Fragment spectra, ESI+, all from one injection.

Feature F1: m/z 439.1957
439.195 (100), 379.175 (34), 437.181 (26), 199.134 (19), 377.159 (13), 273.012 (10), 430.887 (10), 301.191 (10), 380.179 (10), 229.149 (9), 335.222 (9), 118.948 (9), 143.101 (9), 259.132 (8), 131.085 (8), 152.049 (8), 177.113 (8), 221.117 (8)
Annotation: Best ion formula, uncertain: C20H32NaO9+. A better scan would help confirm this. It comes off at 4.4 min.

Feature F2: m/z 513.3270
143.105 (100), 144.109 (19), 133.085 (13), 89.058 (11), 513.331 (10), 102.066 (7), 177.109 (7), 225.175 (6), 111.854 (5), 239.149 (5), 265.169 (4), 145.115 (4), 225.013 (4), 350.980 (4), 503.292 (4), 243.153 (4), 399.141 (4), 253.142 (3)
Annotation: Best ion formula, uncertain: C24H49O11+. A better scan would help confirm this. It comes off at 4.4 min.

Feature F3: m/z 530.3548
143.106 (100, C8H15O2+), 530.353 (73, C24H52NO11+ (precursor)), 513.326 (30, C24H49O11+ (loss of NH3)), 133.085 (17), 144.112 (15), 89.060 (8, C4H9O2+), 514.330 (7), 124.082 (5), 177.114 (5), 528.803 (5), 275.181 (4)
Annotation: [M+NH4]+ of C24H48O11, probably CCCCCC(=O)OCCOCCOCCOCCOCCOCCOCCOCCOCCO. (p = 0.70). It comes off at 4.4 min.
Ranked candidates for C24H48O11 [M+NH4]+: 70% CCCCCC(=O)OCCOCCOCCOCCOCCOCCOCCOCCOCCO | 30% other

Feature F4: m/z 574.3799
143.106 (100, C8H15O2+), 574.377 (64, C26H56NO12+ (precursor)), 557.356 (21), 133.086 (18), 144.110 (11), 558.366 (7), 177.111 (7, C8H17O4+), 89.060 (5, C4H9O2+), 221.138 (4), 188.137 (3)
Annotation: Tentatively CCCCCC(=O)OCCOCCOCCOCCOCCOCCOCCOCCOCCOCCO (C26H52O12, [M+NH4]+). (p = 0.68). It comes off at 4.4 min.
Ranked candidates for C26H52O12 [M+NH4]+: 68% CCCCCC(=O)OCCOCCOCCOCCOCCOCCOCCOCCOCCOCCO | 4% CCC(C)(C)C(=O)OCCOCCOCCOCCOCCOCCOCCOCCOCCOCCO | 28% other

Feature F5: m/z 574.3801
143.106 (100, C8H15O2+), 574.381 (83, C26H56NO12+ (precursor)), 557.357 (29), 133.087 (14), 144.111 (14), 558.355 (7), 275.193 (6), 115.076 (6, C6H11O2+), 155.093 (5), 319.219 (5), 215.087 (5), 527.264 (5), 513.329 (4, C24H49O11+ (loss of C2H7NO)), 146.096 (4, C10H12N+), 168.109 (4), 246.132 (4, C11H20NO5+), 526.293 (4), 571.338 (4)
Annotation: Best ion formula, uncertain: C26H56NO12+. (p = 0.88). It comes off at 4.4 min.

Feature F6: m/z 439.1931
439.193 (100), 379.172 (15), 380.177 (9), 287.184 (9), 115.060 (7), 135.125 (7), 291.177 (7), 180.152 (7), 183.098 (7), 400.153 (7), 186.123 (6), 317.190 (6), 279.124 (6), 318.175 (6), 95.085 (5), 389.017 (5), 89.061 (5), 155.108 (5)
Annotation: Best ion formula, uncertain: C20H32NaO9+. A better scan would help confirm this. It comes off at 4.4 min.

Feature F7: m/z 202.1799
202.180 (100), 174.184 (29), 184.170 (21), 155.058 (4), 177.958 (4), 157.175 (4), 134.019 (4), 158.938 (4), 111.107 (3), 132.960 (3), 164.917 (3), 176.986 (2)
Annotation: Ion formula C11H24NO2+; adduct and structure open. A better scan would help confirm this. It comes off at 4.4 min.

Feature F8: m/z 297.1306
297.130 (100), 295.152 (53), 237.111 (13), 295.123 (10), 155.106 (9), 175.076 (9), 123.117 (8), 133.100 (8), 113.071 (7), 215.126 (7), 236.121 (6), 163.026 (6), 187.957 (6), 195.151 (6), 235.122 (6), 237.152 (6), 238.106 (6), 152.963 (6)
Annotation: Ion formula C13H22NaO6+; adduct and structure open. A better scan would help confirm this. It comes off at 4.4 min.

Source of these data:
Source: Homo sapiens
Instrument: maXis impact HD
Study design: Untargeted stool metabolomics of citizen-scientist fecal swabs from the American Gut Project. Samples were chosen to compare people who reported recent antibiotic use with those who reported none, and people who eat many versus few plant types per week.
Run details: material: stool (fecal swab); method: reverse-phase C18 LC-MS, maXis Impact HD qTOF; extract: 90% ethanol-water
Data set: American Gut Phase 1 - Metabolomics
